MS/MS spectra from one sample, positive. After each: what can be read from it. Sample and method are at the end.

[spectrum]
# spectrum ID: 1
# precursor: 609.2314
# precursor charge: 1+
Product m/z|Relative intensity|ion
609.2315|49|C31H38NaO11+ (precursor)
412.1477|5|
369.1176|5|C15H22NaO9+
331.2492|11|
295.2259|4|
277.2173|3|
263.1137|5|C11H19O7+
179.0706|14|C10H11O3+
159.0420|4|C8H8NaO2+
145.0653|9|C10H9O+
145.0496|4|C6H9O4+
127.0396|11|C6H7O3+
119.0709|4|
109.1021|3|
107.0497|100|C7H7O+
101.0604|5|C5H9O2+
97.0292|11|C5H5O2+
93.0707|3|
91.0546|17|C7H7+
85.0292|10|C4H5O2+
81.0709|3|
Assignment: Best ion formula, uncertain: C31H38NaO11+. Estimated probability 0.59. Observed at 830 s.

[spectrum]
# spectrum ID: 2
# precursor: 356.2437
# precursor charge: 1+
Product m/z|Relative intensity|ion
356.2440|59|C19H34NO5+ (precursor)
339.2356|6|
338.2689|5|
338.2331|32|
329.1364|5|
325.1061|5|
307.0976|4|
283.1748|6|
251.2015|19|C16H27O2+ (loss of C3H7NO3)
167.0707|11|C9H11O3+ (loss of C10H23NO2)
161.1327|10|C12H17+ (loss of C7H17NO5)
145.1006|4|
137.0600|14|C8H9O2+
135.1175|4|C10H15+
133.1014|10|C10H13+
133.0862|4|
125.0967|6|C8H13O+
121.1016|6|C9H13+
120.0657|4|C4H10NO3+
119.0859|11|C9H11+
109.1019|25|C8H13+
107.0861|7|C8H11+
106.0505|100|C3H8NO3+
95.0863|20|C7H11+
93.0709|19|C7H9+
91.0549|5|C7H7+
89.0601|13|
88.0400|15|C3H6NO2+
81.0707|26|C6H9+
79.0551|10|C6H7+
73.0292|32|C3H5O2+
69.0707|5|C5H9+
67.0551|21|C5H7+
62.0608|11|C2H8NO+
60.0454|51|C2H6NO+
57.0343|5|C3H5O+
Assignment: Likely formula C19H33NO5 ([M+H]+, ion C19H34NO5+). Estimated probability 0.81. Observed at 833 s.

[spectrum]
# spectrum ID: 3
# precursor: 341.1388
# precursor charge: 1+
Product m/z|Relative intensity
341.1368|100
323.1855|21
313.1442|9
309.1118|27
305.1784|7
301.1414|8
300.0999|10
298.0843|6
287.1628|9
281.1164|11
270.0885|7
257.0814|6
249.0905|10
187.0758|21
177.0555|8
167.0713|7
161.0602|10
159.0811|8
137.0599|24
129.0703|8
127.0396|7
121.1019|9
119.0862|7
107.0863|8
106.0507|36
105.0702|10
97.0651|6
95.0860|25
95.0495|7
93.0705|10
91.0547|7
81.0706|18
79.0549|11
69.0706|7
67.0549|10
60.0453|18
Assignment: Precursor loses CO to 313.1442. Low-mass fragments fit 167.0713 C9H11O3+, 129.0703 C10H9+, 127.0396 C6H7O3+, 121.1019 C9H13+, 119.0862 C9H11+, 107.0863 C8H11+, 106.0507 C3H8NO3+, 105.0702 C8H9+, 97.0651 C6H9O+, 95.0860 C7H11+, 95.0495 C6H7O+, 93.0705 C7H9+, 91.0547 C7H7+, 81.0706 C6H9+, 79.0549 C6H7+, 69.0706 C5H9+, 67.0549 C5H7+. Commonly read as 91.0547 (benzyl or tropylium), though other structures fit. No formula scored well. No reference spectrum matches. Observed at 831 s.

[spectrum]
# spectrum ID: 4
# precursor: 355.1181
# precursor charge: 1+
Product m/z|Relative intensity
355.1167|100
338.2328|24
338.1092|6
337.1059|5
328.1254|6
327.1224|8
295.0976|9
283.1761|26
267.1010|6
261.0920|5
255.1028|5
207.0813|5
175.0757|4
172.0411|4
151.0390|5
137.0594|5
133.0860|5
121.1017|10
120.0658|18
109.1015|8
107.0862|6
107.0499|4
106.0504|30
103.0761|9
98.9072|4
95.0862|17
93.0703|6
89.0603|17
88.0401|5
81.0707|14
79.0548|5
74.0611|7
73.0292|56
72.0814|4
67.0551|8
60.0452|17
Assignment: Precursor loses C2H4O2 to 295.0976. Low-mass fragments fit 121.1017 C9H13+, 120.0658 C4H10NO3+, 109.1015 C8H13+, 107.0862 C8H11+, 107.0499 C7H7O+, 106.0504 C3H8NO3+, 103.0761 C5H11O2+, 95.0862 C7H11+, 93.0703 C7H9+, 89.0603 C4H9O2+, 88.0401 C3H6NO2+, 81.0707 C6H9+, 79.0548 C6H7+, 73.0292 C3H5O2+, 72.0814 C4H10N+, 60.0452 C2H6NO+. Commonly read as 89.0603 (polyethylene glycol unit), though other structures fit. No formula scored well. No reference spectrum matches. Observed at 831 s.

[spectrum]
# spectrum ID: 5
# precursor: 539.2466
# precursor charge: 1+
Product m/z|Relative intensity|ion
539.2466|64|C25H40NaO11+ (precursor)
487.1545|4|
383.1501|9|C22H23O6+ (loss of C3H17NaO5)
365.1367|5|
341.1400|17|
317.1388|13|
303.0691|12|
299.1286|34|
275.1284|78|C16H19O4+
175.0760|7|C11H11O2+
159.0289|4|
151.0758|100|C9H11O2+
145.0495|5|C6H9O4+
139.0752|5|C8H11O2+
137.0601|73|C8H9O2+
127.0398|11|C6H7O3+
119.0492|6|C8H7O+
109.0285|6|C6H5O2+
105.0185|6|C3H5O4+
97.0288|5|C5H5O2+
91.0546|5|C7H7+
87.0082|4|
85.0292|17|C4H5O2+
81.0340|4|C5H5O+
Assignment: Likely formula C25H40O11 ([M+Na]+, ion C25H40NaO11+). A better scan would help confirm this. Estimated probability 0.81. Observed at 828 s.

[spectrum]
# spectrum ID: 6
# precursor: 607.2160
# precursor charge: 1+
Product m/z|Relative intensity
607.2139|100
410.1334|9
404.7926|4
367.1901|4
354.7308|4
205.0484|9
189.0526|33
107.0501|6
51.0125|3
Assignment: Low-mass fragments fit 107.0501 C7H7O+. No formula scored well. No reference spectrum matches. Observed at 835 s.

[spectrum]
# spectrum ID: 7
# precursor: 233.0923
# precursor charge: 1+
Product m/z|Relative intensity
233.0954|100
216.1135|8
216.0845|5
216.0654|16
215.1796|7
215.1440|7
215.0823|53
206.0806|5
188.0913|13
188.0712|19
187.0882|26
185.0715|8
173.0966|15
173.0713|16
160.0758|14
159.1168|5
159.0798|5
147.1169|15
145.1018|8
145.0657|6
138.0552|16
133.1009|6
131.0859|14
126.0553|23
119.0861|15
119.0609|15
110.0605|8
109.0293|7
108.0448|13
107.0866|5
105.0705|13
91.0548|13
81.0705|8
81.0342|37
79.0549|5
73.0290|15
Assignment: Precursor loses NH3 to 216.0654, H2O to 215.0823, CH3NO to 188.0712, CH2O2 to 187.0882. Low-mass fragments fit 145.1018 C11H13+, 138.0552 C7H8NO2+, 131.0859 C10H11+, 126.0553 C6H8NO2+, 119.0861 C9H11+, 119.0609 C7H7N2+, 110.0605 C6H8NO+, 109.0293 C6H5O2+, 108.0448 C6H6NO+, 105.0705 C8H9+, 91.0548 C7H7+, 81.0705 C6H9+, 81.0342 C5H5O+, 79.0549 C6H7+, 73.0290 C3H5O2+. Commonly read as 91.0548 (benzyl or tropylium), though other structures fit. No formula scored well. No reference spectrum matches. Observed at 828 s.

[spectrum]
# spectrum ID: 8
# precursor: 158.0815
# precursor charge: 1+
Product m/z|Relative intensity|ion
158.0816|100|C7H12NO3+ (precursor)
153.9566|6|
144.0931|8|
141.0183|7|
140.1070|16|
140.0715|33|C7H10NO2+ (loss of H2O)
131.0861|89|
130.0866|6|C6H12NO2+ (loss of CO)
130.0652|13|
129.0700|15|
117.0703|31|
116.0710|20|C5H10NO2+ (loss of C2H2O)
114.0555|26|C5H8NO2+ (loss of C2H4O)
112.1127|6|
112.0764|56|C6H10NO+ (loss of CH2O2)
105.0704|9|
102.0919|15|C5H12NO+ (loss of C2O2)
100.0762|23|C5H10NO+ (loss of C2H2O2)
98.0608|41|C5H8NO+ (loss of C2H4O2)
96.0451|6|C5H6NO+ (loss of C2H6O2)
95.0860|9|
95.0499|27|C6H7O+ (loss of CH5NO2)
94.0659|6|C6H8N+ (loss of CH2O2 + H2O)
91.0548|23|
86.0606|7|C4H8NO+ (loss of C3H4O2)
85.0291|6|C4H5O2+ (loss of C3H7NO)
84.0817|34|C5H10N+ (loss of C2H2O3)
84.0451|7|C4H6NO+ (loss of C3H6O2)
81.0342|5|C5H5O+ (loss of C2H7NO2)
72.0815|7|C4H10N+ (loss of C3H2O3)
72.0452|55|C3H6NO+ (loss of C4H6O2)
71.0497|6|C4H7O+ (loss of C3H5NO2)
70.0657|25|C4H8N+ (loss of C3H4O3)
67.0550|23|C5H7+ (loss of C2H5NO3)
57.0343|13|C3H5O+ (loss of C4H7NO2)
55.9352|15|
Assignment: Likely formula C7H11NO3 ([M+H]+, ion C7H12NO3+). Estimated probability 0.75. Observed at 834 s.

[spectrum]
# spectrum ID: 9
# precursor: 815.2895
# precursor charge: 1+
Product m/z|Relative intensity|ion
815.2889|100|C42H48NaO15+ (precursor)
501.9592|2|
484.1678|7|
483.1653|24|C24H28NaO9+
411.1389|6|
410.1350|26|C21H23NaO7+•
392.1246|6|C21H21NaO6+•
356.1203|8|
355.1162|48|C18H20NaO6+
325.1019|6|
324.0978|26|C17H17NaO5+•
309.0750|6|C16H14NaO5+
196.2471|2|
177.0493|2|
176.0448|9|C8H9NaO3+•
133.0400|2|
66.0720|1|
Assignment: Best ion formula, uncertain: C42H48NaO15+. Estimated probability 0.54. Observed at 828 s.

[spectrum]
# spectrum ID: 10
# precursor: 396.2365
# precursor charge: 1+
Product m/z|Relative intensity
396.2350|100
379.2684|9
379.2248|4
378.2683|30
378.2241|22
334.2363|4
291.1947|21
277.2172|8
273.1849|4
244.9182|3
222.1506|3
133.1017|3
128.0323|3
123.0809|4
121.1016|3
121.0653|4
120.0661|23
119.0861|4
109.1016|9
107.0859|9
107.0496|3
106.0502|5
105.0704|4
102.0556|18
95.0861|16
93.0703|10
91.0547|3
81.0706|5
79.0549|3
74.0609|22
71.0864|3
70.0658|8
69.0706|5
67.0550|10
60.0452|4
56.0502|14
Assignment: Low-mass fragments fit 133.1017 C10H13+, 123.0809 C8H11O+, 121.1016 C9H13+, 121.0653 C8H9O+, 120.0661 C4H10NO3+, 119.0861 C9H11+, 109.1016 C8H13+, 107.0859 C8H11+, 107.0496 C7H7O+, 106.0502 C3H8NO3+, 105.0704 C8H9+, 102.0556 C4H8NO2+, 95.0861 C7H11+, 93.0703 C7H9+, 91.0547 C7H7+, 81.0706 C6H9+, 79.0549 C6H7+, 74.0609 C3H8NO+, 70.0658 C4H8N+, 69.0706 C5H9+, 67.0550 C5H7+, 56.0502 C3H6N+. Commonly read as 70.0658 (proline immonium), though other structures fit. No formula scored well. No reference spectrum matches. Observed at 834 s.

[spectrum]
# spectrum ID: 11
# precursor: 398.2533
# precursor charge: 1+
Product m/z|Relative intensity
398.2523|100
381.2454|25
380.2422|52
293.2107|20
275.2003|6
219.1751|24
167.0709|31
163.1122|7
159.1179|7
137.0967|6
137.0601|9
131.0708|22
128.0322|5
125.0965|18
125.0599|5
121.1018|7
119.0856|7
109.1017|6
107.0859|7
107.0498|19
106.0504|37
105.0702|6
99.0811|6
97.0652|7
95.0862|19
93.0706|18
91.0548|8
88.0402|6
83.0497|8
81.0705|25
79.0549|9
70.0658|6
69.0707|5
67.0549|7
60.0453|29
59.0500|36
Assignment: Low-mass fragments fit 163.1122 C11H15O+, 159.1179 C12H15+, 137.0967 C9H13O+, 131.0708 C6H11O3+, 125.0965 C8H13O+, 125.0599 C7H9O2+, 121.1018 C9H13+, 109.1017 C8H13+, 107.0859 C8H11+, 107.0498 C7H7O+, 106.0504 C3H8NO3+, 105.0702 C8H9+, 99.0811 C6H11O+, 97.0652 C6H9O+, 95.0862 C7H11+, 93.0706 C7H9+, 91.0548 C7H7+, 88.0402 C3H6NO2+, 83.0497 C5H7O+, 81.0705 C6H9+, 79.0549 C6H7+, 70.0658 C4H8N+, 69.0707 C5H9+, 67.0549 C5H7+. Commonly read as 91.0548 (benzyl or tropylium), though other structures fit. No formula scored well. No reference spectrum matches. Observed at 833 s.

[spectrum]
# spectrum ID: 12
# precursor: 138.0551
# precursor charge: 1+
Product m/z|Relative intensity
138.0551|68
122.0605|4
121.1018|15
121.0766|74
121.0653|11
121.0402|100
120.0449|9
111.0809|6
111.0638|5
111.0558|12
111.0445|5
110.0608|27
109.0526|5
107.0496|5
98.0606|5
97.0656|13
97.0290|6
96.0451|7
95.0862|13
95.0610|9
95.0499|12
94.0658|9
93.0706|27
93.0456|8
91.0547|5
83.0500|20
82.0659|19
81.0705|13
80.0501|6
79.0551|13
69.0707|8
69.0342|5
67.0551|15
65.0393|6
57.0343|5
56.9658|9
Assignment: Best ion formula, uncertain: C7H8NO2+. Some main peaks are unassigned, so the spectrum may be mixed. Observed at 828 s.

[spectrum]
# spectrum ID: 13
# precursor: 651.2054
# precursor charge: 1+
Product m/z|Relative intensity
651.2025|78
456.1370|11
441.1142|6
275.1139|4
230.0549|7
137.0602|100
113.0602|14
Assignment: Low-mass fragments fit 113.0602 C6H9O2+. Formula candidates: C29H35N2O15+ (77% of fragment height). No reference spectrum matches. Observed at 828 s.

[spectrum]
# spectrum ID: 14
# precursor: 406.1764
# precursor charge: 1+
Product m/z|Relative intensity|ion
406.1762|100|C23H24N3O4+ (precursor)
389.1508|15|C23H21N2O4+ (loss of NH3)
363.0870|22|
361.1637|15|
347.1402|14|C21H19N2O3+ (loss of C2H5NO)
343.1574|4|
300.1352|5|C16H18N3O3+ (loss of C7H6O)
262.1231|5|C18H16NO+ (loss of C5H8N2O3)
242.0995|5|
241.0977|37|C14H13N2O2+ (loss of C9H11NO2)
236.1074|32|C16H14NO+ (loss of C7H10N2O3)
227.1181|8|C14H15N2O+ (loss of C9H9NO3)
210.0913|20|
194.0902|6|
193.0876|25|C11H13O3+
182.0965|5|C13H12N+
169.0766|5|
168.0741|7|
167.0705|18|C9H11O3+
165.1028|21|C9H13N2O+
163.1091|4|C6H15N2O3+
163.0755|22|C10H11O2+
156.0814|7|C11H10N+
137.0603|33|C8H9O2+
121.0650|4|C8H9O+
107.0499|67|C7H7O+
95.0863|6|C7H11+
93.0703|4|C7H9+
81.0703|4|C6H9+
62.0608|17|C2H8NO+
58.8925|3|
57.0343|3|C3H5O+
Assignment: Likely formula C23H23N3O4 ([M+H]+, ion C23H24N3O4+). Estimated probability 0.78. Observed at 829 s.

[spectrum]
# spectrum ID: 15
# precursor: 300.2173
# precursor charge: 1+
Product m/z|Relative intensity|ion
300.2176|27|C16H30NO4+ (precursor)
284.1793|3|
283.1739|32|
273.0756|15|
265.1798|3|
258.0526|15|
247.1674|3|
241.0852|8|
241.0499|26|
240.0424|3|
226.0623|4|
213.0529|3|
212.0470|9|
211.0751|3|
198.0690|4|
195.1380|3|
181.0653|5|
149.0594|3|
133.0866|16|
125.0967|3|
121.1017|4|
119.0861|3|
118.0870|11|C5H12NO2+ (loss of C11H18O2)
107.0861|5|C8H11+ (loss of C8H19NO4)
106.0504|13|C3H8NO3+ (loss of C13H22O)
101.0796|3|
101.0604|4|
100.0764|100|C5H10NO+
95.0859|14|C7H11+
93.0706|4|
89.0605|36|
88.0400|3|
81.0705|16|C6H9+
79.0549|4|C6H7+
67.0550|5|C5H7+
60.0453|5|C2H6NO+
Assignment: Tentatively the lipid FA 13:1 amide of serine (C16H29NO4, [M+H]+). Estimated probability 0.56. Observed at 834 s.

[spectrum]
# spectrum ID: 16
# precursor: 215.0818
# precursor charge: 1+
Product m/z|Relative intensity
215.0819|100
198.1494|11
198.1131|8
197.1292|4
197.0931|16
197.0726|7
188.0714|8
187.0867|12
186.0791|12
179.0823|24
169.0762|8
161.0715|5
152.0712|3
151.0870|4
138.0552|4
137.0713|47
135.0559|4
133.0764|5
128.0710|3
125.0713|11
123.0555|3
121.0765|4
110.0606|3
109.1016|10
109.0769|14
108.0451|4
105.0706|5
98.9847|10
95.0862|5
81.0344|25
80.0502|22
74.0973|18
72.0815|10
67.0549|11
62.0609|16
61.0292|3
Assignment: The ion is C12H11N2O2+. Observed at 835 s.

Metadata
Organism: Cyrtopodium glutiniferum
Mass spectrometer: Q Exactive Plus
Study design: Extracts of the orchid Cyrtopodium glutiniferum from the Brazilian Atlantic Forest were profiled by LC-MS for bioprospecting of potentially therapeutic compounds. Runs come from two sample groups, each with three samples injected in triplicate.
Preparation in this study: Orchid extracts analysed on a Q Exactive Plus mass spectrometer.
Project: Cyrtopodium glutiniferum Atlantic Forest
